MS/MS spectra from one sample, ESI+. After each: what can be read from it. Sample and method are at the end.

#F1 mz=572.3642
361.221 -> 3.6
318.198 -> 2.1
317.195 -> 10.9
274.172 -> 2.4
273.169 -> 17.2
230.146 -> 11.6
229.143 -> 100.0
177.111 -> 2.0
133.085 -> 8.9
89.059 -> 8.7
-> Tentatively O=C(CCCCCCCCC(=O)OCCOCCOCCOCCO)OCCOCCOCCOCCO (C26H50O12, [M+NH4]+). Retention 6.5 min.
Assigned peaks: 273.169: C14H25O5+ | 229.143: C12H21O4+ | 89.059: C4H9O2+
Ranked candidates for C26H50O12 [M+NH4]+: O=C(CCCCCCCCC(=O)OCCOCCOCCOCCO)OCCOCCOCCOCCO, p=66% | other, p=34%

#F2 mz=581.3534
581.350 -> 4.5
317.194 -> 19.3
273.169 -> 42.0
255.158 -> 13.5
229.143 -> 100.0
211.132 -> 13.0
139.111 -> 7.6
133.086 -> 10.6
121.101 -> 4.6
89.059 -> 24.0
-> Ion formula probably C28H53O12+. Retention 6.5 min.
Assigned peaks: 581.350: C28H53O12+ precursor | 317.194: C16H29O6+ | 273.169: C14H25O5+ | 255.158: C14H23O4+ | 229.143: C12H21O4+ | 211.132: C12H19O3+ | 139.111: C9H15O+ | 121.101: C9H13+ | 89.059: C4H9O2+

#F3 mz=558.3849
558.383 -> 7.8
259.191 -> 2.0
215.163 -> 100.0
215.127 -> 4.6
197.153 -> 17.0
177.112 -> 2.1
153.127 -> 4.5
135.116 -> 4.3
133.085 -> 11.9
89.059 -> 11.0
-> Ion formula probably C26H56NO11+. This spectrum alone may not be enough to confirm it. Retention 6.6 min.
Assigned peaks: 558.383: C26H56NO11+ precursor | 215.163: C12H23O3+ | 215.127: C11H19O4+ | 197.153: C12H21O2+ | 153.127: C10H17O+ | 135.116: C10H15+ | 89.059: C4H9O2+

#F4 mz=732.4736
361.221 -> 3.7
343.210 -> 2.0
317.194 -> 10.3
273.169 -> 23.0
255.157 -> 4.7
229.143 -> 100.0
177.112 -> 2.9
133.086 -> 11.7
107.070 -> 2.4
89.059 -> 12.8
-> Small ions: 89.059 C4H9O2+. No confident formula. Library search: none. Retention 6.6 min.

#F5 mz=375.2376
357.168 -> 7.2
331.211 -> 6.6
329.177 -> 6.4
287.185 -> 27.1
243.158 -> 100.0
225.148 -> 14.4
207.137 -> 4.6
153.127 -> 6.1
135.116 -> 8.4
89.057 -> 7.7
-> Candidate ion formulas, none certain: C19H35O7+, score 0.68. Top candidate: [M+H]+ of C19H34O7. If C19H35O7+: assigned ions: 331.211 C17H31O6+, 287.185 C15H27O5+, 243.158 C13H23O4+, 225.148 C13H21O3+, 153.127 C10H17O+, 135.116 C10H15+. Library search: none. Retention 6.7 min.

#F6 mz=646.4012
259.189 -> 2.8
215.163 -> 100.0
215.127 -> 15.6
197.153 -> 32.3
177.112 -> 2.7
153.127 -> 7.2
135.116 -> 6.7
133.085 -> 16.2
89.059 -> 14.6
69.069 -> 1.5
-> Ion C29H60NO14+, likely [M+NH4]+ of C29H56O14; structure open. This scan alone may not settle the call. Retention 6.7 min.
Assigned peaks: 215.163: C12H23O3+ | 215.127: C11H19O4+ | 197.153: C12H21O2+ | 153.127: C10H17O+ | 135.116: C10H15+ | 89.059: C4H9O2+
Ranked candidates for C29H56O14 [M+NH4]+: COC(=O)CCCCCCC(=O)OCCOCCOCCOCCOCCOCCOCCOCCOCCOCCO (in silico), p=7% | O=C(O)CCCCCCCC(=O)OCCOCCOCCOCCOCCOCCOCCOCCOCCOCCO (in silico), p=3% | other, p=90%

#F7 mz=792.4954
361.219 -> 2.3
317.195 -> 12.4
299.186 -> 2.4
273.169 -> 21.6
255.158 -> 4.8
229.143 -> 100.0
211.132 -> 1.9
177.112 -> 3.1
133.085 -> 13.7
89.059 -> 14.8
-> Ion C36H74NO17+, likely [M+NH4]+ of C36H70O17; structure open. Retention 6.7 min.
Assigned peaks: 317.195: C16H29O6+ | 273.169: C14H25O5+ | 255.158: C14H23O4+ | 229.143: C12H21O4+ | 89.059: C4H9O2+

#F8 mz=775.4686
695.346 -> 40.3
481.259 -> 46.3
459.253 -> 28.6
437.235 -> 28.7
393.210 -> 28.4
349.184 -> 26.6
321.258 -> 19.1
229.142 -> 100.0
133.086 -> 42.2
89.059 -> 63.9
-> Ion formula probably C36H71O17+. Another ion of the same compound would help confirm this. Retention 6.8 min.
Assigned peaks: 437.235: C20H37O10+ | 393.210: C18H33O9+ | 349.184: C16H29O8+ | 321.258: C24H33+ | 229.142: C12H21O4+ | 89.059: C4H9O2+

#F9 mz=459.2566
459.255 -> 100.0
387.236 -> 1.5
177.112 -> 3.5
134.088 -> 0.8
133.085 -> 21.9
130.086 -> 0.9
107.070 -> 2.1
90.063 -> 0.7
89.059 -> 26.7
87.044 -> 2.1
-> Small ions: 107.070 C4H11O3+, 89.059 C4H9O2+, 87.044 C4H7O2+. Candidate ion formulas, none certain: C21H40NaO9+, score 0.27; C23H39O9+, score 0.10. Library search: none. Retention 6.8 min.

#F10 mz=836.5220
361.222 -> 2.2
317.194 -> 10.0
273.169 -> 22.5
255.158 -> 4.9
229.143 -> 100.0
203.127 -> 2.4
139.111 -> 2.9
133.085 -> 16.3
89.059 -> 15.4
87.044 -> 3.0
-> Ion C38H78NO18+, likely [M+NH4]+ of C38H74O18; structure open. Retention 6.8 min.
Assigned peaks: 317.194: C16H29O6+ | 273.169: C14H25O5+ | 255.158: C14H23O4+ | 229.143: C12H21O4+ | 89.059: C4H9O2+
Ranked candidates for C38H74O18 [M+NH4]+: O=C(O)CCCCCCCCC(=O)OCCOCCOCCOCCOCCOCCOCCOCCOCCOCCOCCOCCOCCOCCO (in silico), p=9% | O=C(CCCCCCCCC(=O)OCCOCCOCCOCCOCCOCCOCCO)OCCOCCOCCOCCOCCOCCOCCO (in silico), p=4% | other, p=87%

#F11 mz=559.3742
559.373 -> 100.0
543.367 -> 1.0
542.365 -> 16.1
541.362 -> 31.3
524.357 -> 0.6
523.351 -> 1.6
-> Ion formula probably C32H51N2O6+. Retention 6.9 min.
Assigned peaks: 559.373: C32H51N2O6+ precursor | 541.362: C32H49N2O5+ | 523.351: C32H47N2O4+
Ranked candidates for C32H50N2O6 [M+H]+: CC1CC(C)CC(C)C(O)C(C#N)=CC=CCC(C2CCCC2C(=O)N2CCOCC2)OC(=O)CC(O)C(C)C1, p=12% | CC1(C)CC(C(CC(=O)O)NC(=O)CON=C2C=C3CCC4C(CCC5(C)C4CCC5(C)O)C3(C)CC2)CCO1, p=4% | other, p=84%

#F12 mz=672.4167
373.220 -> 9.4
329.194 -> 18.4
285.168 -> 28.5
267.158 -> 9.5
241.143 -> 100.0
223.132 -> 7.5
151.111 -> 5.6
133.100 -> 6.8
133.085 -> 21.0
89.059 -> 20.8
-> Ion formula probably C31H62NO14+. Retention 6.9 min.
Assigned peaks: 329.194: C17H29O6+ | 285.168: C15H25O5+ | 267.158: C15H23O4+ | 241.143: C13H21O4+ | 223.132: C13H19O3+ | 151.111: C10H15O+ | 89.059: C4H9O2+

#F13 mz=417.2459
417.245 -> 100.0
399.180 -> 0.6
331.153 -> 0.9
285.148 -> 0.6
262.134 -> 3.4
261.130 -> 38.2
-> Ion C19H38NaO8+, likely [M+Na]+ of C19H38O8; structure open. Retention 6.9 min.
Assigned peaks: 417.245: C19H38NaO8+ precursor | 261.130: C10H22NaO6+

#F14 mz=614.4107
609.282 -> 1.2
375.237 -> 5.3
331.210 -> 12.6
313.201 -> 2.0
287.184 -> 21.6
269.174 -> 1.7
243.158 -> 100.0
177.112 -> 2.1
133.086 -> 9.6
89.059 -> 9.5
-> Ion C29H60NO12+, likely [M+NH4]+ of C29H56O12; structure open. Retention 7.0 min.
Assigned peaks: 331.210: C17H31O6+ | 287.184: C15H27O5+ | 243.158: C13H23O4+ | 89.059: C4H9O2+

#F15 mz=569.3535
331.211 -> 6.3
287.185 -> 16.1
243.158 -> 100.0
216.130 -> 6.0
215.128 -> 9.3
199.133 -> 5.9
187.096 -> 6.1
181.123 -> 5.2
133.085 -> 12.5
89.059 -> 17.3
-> Ion C27H53O12+, likely [M+H]+ of C27H52O12; structure open. Retention 7.0 min.
Assigned peaks: 331.211: C17H31O6+ | 287.185: C15H27O5+ | 243.158: C13H23O4+ | 215.128: C11H19O4+ | 199.133: C11H19O3+ | 187.096: C9H15O4+ | 89.059: C4H9O2+
Ranked candidates for C27H52O12 [M+H]+: O=C(O)CCCCCCCCCC(=O)OCCOCCOCCOCCOCCOCCOCCOCCO (in silico), p=14% | other, p=86%

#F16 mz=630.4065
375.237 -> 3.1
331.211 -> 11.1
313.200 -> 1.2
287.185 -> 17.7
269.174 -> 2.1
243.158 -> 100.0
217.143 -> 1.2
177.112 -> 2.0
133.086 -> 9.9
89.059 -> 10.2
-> Ion C29H60NO13+, likely [M+NH4]+ of C29H56O13; structure open. Retention 7.0 min.
Assigned peaks: 331.211: C17H31O6+ | 287.185: C15H27O5+ | 243.158: C13H23O4+ | 89.059: C4H9O2+
Ranked candidates for C29H56O13 [M+NH4]+: O=C(O)CCCCCCCCCC(=O)OCCOCCOCCOCCOCCOCCOCCOCCOCCO (in silico), p=9% | O=C(CCCCCCCCCC(=O)OCCOCCOCCOCCOCCO)OCCOCCOCCOCCO (in silico), p=3% | other, p=88%

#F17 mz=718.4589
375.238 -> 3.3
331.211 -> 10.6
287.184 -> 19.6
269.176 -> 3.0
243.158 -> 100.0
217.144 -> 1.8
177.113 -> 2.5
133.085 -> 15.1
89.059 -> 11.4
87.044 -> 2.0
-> Ion C33H68NO15+, likely [M+NH4]+ of C33H64O15; structure open. Retention 7.1 min.
Assigned peaks: 331.211: C17H31O6+ | 287.184: C15H27O5+ | 243.158: C13H23O4+ | 89.059: C4H9O2+

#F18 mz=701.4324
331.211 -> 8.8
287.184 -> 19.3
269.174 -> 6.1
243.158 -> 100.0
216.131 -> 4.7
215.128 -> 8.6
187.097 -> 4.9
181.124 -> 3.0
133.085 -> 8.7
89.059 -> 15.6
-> Ion formula probably C33H65O15+. Another ion of the same compound would help confirm this. Retention 7.1 min.
Assigned peaks: 331.211: C17H31O6+ | 287.184: C15H27O5+ | 269.174: C15H25O4+ | 243.158: C13H23O4+ | 89.059: C4H9O2+

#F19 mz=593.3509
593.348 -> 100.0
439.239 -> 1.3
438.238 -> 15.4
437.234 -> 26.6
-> Ion formula probably C27H54NaO12+. Another ion of the same compound would help confirm this. Retention 7.2 min.

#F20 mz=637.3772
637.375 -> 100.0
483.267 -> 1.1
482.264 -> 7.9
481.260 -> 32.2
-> Ion C29H58NaO13+, likely [M+Na]+ of C29H58O13; structure open. Another ion of the same compound would help confirm this. Retention 7.2 min.

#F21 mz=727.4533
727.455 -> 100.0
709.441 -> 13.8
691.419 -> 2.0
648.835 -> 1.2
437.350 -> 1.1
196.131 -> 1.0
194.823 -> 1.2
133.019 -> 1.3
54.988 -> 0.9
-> Losses from the precursor: H2O to 709.441. No confident formula. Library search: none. Retention 7.4 min.

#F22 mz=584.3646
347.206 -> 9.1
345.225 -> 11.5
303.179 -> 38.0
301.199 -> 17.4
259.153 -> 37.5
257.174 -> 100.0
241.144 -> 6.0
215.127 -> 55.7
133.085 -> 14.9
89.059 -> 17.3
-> Small ions: 89.059 C4H9O2+. No confident formula. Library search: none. Retention 7.4 min.

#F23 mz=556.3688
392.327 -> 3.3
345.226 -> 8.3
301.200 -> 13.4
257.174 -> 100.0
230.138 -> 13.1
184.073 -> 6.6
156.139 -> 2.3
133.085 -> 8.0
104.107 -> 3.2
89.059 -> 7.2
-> Small ions: 89.059 C4H9O2+. No confident formula. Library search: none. Retention 7.4 min.

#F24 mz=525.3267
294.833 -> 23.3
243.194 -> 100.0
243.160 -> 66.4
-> Ion formula probably C25H49O11+. Another ion of the same compound would help confirm this. Retention 7.7 min.
Assigned peaks: 243.194: C14H27O3+

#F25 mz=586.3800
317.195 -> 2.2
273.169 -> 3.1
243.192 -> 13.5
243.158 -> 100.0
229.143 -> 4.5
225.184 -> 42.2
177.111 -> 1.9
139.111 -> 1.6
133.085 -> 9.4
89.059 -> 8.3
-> Ion C27H56NO12+, likely [M+NH4]+ of C27H52O12; structure open. Retention 7.7 min.
Assigned peaks: 243.158: C13H23O4+ | 229.143: C12H21O4+ | 225.184: C14H25O2+ | 89.059: C4H9O2+

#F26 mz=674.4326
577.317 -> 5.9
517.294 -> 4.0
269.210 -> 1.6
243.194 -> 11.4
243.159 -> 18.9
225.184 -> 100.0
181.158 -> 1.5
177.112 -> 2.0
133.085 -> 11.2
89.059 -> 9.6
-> Ion C31H64NO14+, likely [M+NH4]+ of C31H60O14; structure open. This scan alone may not settle the call. Retention 7.8 min.
Assigned peaks: 243.194: C14H27O3+ | 243.159: C13H23O4+ | 225.184: C14H25O2+ | 89.059: C4H9O2+

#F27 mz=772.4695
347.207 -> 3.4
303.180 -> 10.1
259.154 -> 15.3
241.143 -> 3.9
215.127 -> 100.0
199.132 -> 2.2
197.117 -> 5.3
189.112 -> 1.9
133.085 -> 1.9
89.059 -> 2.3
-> Ion formula probably C36H70NO16+. Retention 7.9 min.
Assigned peaks: 303.180: C15H27O6+ | 259.154: C13H23O5+ | 215.127: C11H19O4+ | 197.117: C11H17O3+
Ranked candidates for C36H66O16 [M+NH4]+: O=C(O)CCCCCCCC(=O)OCCOCCOCCOCCOCCOCCOCCOCCOCCOC(=O)CCCCCCCC(=O)O (in silico), p=15% | other, p=85%

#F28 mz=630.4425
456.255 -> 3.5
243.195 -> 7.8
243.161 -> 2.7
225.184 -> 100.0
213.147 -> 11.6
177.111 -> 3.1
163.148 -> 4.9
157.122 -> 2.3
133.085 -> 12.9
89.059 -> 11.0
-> Tentatively CCCCCCCCCC(=O)OCCOCCOCCOCCOCCOCCOCCOCCOCCOCCO or a related isomer (C30H60O12, [M+NH4]+). Class: Fatty Acyls. Retention 8.0 min.
Assigned peaks: 243.195: C14H27O3+ | 225.184: C14H25O2+ | 213.147: C12H21O3+ | 163.148: C12H19+ | 89.059: C4H9O2+

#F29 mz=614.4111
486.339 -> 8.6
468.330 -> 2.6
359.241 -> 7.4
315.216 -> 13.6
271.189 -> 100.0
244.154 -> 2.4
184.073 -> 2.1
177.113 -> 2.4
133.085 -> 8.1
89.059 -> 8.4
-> Small ions: 89.059 C4H9O2+. No confident formula. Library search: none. Retention 8.0 min.

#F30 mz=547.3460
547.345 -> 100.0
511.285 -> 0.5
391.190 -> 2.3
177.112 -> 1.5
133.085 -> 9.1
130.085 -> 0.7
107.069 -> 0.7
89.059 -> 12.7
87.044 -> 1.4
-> Small ions: 107.069 C4H11O3+, 89.059 C4H9O2+, 87.044 C4H7O2+. No confident formula. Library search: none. Retention 8.0 min.

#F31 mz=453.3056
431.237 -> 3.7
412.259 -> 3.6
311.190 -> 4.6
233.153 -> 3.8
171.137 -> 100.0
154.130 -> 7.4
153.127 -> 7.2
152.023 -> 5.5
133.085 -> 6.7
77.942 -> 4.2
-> Ion formula probably C22H45O9+. Another ion of the same compound would help confirm this. Retention 8.2 min.
Assigned peaks: 171.137: C10H19O2+ | 153.127: C10H17O+

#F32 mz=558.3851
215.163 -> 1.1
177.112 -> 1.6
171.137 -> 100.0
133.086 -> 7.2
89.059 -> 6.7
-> Likely CCCCCCCC(=O)OCCOCCOCCOCCOCCOCCOCCOCCOCCO (C26H52O11, [M+NH4]+). Class: Fatty Acyls. Retention 8.3 min.
Assigned peaks: 171.137: C10H19O2+ | 89.059: C4H9O2+
Ranked candidates for C26H52O11 [M+NH4]+: CCCCCCCC(=O)OCCOCCOCCOCCOCCOCCOCCOCCOCCO, p=74% | CCCCC(CC)C(=O)OCCOCCOCCOCCOCCOCCOCCOCCOCCO, p=5% | other, p=21%

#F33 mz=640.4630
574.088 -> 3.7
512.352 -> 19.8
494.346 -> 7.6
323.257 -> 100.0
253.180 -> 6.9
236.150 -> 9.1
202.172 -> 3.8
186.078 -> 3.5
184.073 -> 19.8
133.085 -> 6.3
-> Ion formula probably C32H66NO11+. Another ion of the same compound would help confirm this. Retention 8.3 min.
Assigned peaks: 323.257: C20H35O3+ | 184.073: C9H12O4+•

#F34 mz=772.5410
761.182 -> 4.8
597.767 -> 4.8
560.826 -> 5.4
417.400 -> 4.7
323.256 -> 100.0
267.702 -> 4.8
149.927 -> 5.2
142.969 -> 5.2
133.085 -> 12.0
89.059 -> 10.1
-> Small ions: 89.059 C4H9O2+. No confident formula. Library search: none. Retention 8.4 min.

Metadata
Source given for the study: environmental samples
Acquired on: LTQ Orbitrap Elite
Preparation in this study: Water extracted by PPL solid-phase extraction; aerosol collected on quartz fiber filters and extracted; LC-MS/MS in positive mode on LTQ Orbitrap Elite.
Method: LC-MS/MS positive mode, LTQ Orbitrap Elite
Setting: surf zone
Extract: PPL solid-phase extraction
Latitude and longitude as deposited: 32.63 N, 117.14 W
Material: seawater or river water
Title: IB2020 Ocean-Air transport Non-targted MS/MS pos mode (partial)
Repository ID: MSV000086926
